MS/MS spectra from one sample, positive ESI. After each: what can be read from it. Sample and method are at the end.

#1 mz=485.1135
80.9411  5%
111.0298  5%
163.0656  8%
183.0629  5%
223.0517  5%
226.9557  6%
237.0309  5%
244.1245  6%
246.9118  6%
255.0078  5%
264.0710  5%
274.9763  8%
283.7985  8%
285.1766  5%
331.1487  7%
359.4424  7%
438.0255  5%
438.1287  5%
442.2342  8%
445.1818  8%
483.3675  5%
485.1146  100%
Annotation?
Tentative composition C23H21F3N2NaO3S+. Another ion of the same compound would help confirm this. tR 358 s.

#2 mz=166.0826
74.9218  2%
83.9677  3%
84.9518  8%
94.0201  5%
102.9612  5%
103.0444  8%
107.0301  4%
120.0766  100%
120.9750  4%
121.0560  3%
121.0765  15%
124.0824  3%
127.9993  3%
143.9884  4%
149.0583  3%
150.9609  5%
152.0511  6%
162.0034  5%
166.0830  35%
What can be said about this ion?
Precursor loses CH2O2 to 120.0766. Tentative formulas, best first: C4H12N3O4+ (21% of fragment height). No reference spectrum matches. tR 361 s.

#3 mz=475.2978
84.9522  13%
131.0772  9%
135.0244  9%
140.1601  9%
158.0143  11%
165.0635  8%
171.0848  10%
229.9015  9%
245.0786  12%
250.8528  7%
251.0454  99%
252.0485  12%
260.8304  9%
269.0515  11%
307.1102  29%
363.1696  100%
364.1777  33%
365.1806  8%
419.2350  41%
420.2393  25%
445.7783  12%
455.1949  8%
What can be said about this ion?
Tentative composition C28H44O4P+. tR 392 s.
Fragment ions: 420.2393 C24H37O4P+• | 419.2350 C24H36O4P+ | 364.1777 C20H29O4P+• | 363.1696 C20H28O4P+ | 307.1102 C16H20O4P+ | 251.0454 C12H12O4P+
Chance of each structure for C28H43O4P [M+H]+: CC(C)(C)CC(C)(C)c1ccc(OP(=O)(O)Oc2ccc(C(C)(C)CC(C)(C)C)cc2)cc1 15% | bis(4-tert-butylphenyl) 2-ethylhexyl phosphate, CCCCC(CC)COP(=O)(Oc1ccc(C(C)(C)C)cc1)Oc1ccc(C(C)(C)C)cc1 14% | bis(2,4-ditert-butylphenyl) hydrogen phosphate, CC(C)(C)c1ccc(OP(=O)(O)Oc2ccc(C(C)(C)C)cc2C(C)(C)C)c(C(C)(C)C)c1 5% | bis(4-octylphenyl) hydrogen phosphate, CCCCCCCCc1ccc(OP(=O)(O)Oc2ccc(CCCCCCCC)cc2)cc1 4% | other 62%

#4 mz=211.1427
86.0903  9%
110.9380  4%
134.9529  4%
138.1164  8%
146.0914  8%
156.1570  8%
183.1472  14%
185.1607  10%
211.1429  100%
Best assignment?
Tentative composition C11H19N2O2+. This scan alone may not settle the call. tR 403 s.

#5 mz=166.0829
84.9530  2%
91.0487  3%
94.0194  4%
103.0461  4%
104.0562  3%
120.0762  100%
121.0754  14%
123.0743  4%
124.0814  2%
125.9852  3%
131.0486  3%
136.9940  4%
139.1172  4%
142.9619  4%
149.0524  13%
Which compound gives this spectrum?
Precursor loses CH2O2 to 120.0762. By mass alone: 121.0754 C7H9N2+. Tentative formulas, best first: C4H12N3O4+ (28% of fragment height). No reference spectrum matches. tR 407 s.

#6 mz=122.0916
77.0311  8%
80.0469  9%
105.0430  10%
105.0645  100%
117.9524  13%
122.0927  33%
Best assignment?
Ion C3H12N3O2+, likely [M+H]+ of C3H11N3O2; structure open. This scan alone may not settle the call. tR 417 s.
Fragment ions: 122.0927 precursor | 105.0645 C3H9N2O2+

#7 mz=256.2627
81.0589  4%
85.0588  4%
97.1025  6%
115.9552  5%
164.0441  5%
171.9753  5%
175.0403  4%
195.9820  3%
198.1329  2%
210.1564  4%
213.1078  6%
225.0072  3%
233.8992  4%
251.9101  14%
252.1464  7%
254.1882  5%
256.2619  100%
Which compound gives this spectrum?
Tentative composition C16H34NO+. This scan alone may not settle the call. tR 428 s.

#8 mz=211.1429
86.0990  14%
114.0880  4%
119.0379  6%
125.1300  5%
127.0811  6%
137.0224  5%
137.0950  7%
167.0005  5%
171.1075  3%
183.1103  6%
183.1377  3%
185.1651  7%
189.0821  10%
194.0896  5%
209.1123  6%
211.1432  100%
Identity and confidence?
Ion formula C11H19N2O2+; adduct and structure open. This scan alone may not settle the call. tR 437 s.

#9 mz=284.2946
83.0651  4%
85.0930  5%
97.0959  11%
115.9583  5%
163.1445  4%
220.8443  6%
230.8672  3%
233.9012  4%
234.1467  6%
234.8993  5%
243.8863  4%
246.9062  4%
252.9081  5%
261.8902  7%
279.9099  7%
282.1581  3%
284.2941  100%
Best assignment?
Tentative composition C18H38NO+. tR 462 s.

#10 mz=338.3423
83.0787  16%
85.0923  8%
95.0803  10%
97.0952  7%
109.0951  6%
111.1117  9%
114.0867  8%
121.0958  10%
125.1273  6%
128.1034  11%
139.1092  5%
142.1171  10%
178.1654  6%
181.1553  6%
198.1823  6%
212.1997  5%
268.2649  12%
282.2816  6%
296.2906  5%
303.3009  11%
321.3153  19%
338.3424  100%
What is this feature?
Likely the lipid FA 22:1 amide (C22H43NO, [M+H]+). tR 467 s.

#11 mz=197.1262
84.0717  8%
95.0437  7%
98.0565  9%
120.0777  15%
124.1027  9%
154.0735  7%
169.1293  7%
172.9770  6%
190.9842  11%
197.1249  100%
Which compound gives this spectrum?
Tentative composition C8H18N2NaO2+. tR 478 s.

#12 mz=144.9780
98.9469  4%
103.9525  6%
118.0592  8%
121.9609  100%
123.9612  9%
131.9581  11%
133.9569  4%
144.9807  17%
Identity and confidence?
Likely inorganic or metal-containing ion. This scan alone may not settle the call. tR 506 s.

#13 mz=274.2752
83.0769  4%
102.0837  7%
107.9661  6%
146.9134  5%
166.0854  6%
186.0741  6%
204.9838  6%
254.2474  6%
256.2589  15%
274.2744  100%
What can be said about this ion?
Ion formula C16H36NO2+; adduct and structure open. This scan alone may not settle the call. tR 527 s.

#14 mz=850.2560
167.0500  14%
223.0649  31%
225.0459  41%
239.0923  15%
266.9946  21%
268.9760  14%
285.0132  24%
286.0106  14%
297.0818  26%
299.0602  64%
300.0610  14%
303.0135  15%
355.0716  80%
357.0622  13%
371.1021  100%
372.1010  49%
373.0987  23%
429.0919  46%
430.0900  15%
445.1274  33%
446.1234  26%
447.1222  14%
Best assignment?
Likely siloxane background ion. tR 533 s.

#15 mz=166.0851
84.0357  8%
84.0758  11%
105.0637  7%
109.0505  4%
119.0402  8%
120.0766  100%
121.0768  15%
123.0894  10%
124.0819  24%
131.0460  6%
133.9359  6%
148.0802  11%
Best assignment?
Tentative composition C9H12NO2+. This scan alone may not settle the call. tR 536 s.

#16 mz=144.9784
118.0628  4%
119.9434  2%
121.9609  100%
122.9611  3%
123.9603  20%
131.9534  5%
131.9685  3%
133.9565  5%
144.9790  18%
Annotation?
Likely inorganic or metal-containing ion. This scan alone may not settle the call. tR 537 s.

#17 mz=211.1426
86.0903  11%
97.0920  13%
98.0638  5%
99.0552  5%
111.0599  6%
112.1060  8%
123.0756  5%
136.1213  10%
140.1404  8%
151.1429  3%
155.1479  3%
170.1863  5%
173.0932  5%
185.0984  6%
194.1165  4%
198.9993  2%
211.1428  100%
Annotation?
Tentative composition C11H19N2O2+. This scan alone may not settle the call. tR 549 s.

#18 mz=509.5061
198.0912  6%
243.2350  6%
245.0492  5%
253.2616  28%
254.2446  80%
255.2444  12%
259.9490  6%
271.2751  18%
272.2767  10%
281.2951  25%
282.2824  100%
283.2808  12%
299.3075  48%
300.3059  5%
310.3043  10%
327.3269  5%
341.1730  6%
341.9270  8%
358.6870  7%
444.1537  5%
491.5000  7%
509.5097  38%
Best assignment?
Ion formula C32H65N2O2+; adduct and structure open. This scan alone may not settle the call. Some main peaks are unassigned, so the spectrum may be mixed. tR 560 s.

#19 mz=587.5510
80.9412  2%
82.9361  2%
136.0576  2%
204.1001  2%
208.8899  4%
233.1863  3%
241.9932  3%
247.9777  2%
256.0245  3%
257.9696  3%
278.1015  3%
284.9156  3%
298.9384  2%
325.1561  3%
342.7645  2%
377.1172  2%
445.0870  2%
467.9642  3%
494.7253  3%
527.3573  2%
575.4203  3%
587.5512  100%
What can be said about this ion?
Ion formula C36H72N2NaO2+; adduct and structure open. Another ion of the same compound would help confirm this. tR 566 s.

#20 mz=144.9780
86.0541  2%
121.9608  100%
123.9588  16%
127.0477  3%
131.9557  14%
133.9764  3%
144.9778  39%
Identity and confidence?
Likely inorganic or metal-containing ion. tR 569 s.

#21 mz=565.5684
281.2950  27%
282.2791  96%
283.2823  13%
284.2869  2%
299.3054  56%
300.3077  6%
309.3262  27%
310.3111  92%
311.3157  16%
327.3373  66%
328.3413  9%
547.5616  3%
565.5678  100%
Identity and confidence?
[M+H]+ of C36H72N2O2; probably N-[2-(hexadecanoylamino)ethyl]octadecanamide, CCCCCCCCCCCCCCCCCC(=O)NCCNC(=O)CCCCCCCCCCCCCCC or a near isomer. tR 571 s.
Fragment ions: 565.5678 precursor | 327.3373 C20H43N2O+ | 310.3111 C20H40NO+ | 309.3262 C20H41N2+ | 299.3054 C18H39N2O+ | 282.2791 C18H36NO+ | 281.2950 C18H37N2+
Chance of each structure for C36H72N2O2 [M+H]+: N-[2-(hexadecanoylamino)ethyl]octadecanamide, CCCCCCCCCCCCCCCCCC(=O)NCCNC(=O)CCCCCCCCCCCCCCC 73% | other 27%

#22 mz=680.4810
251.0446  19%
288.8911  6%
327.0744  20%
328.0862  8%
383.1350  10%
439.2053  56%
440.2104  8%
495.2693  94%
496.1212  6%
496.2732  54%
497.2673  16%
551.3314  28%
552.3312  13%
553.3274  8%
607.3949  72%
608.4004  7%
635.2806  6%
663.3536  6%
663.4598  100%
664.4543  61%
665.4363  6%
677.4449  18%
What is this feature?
Ion formula C42H67NO4P+; adduct and structure open. tR 574 s.

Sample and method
Organism listed for the study: Homo sapiens
Acquired on: maXis
Preparation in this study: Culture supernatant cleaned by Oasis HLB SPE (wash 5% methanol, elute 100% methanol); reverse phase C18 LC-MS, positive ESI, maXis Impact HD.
Material: culture supernatant
Extract: SPE, 100% methanol elution
Strain: Staphylococcus epidermidis BCM0060
Medium: tryptic soy broth
Method: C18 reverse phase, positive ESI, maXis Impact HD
Setting: aerobic
Data set: HMP cultures full set
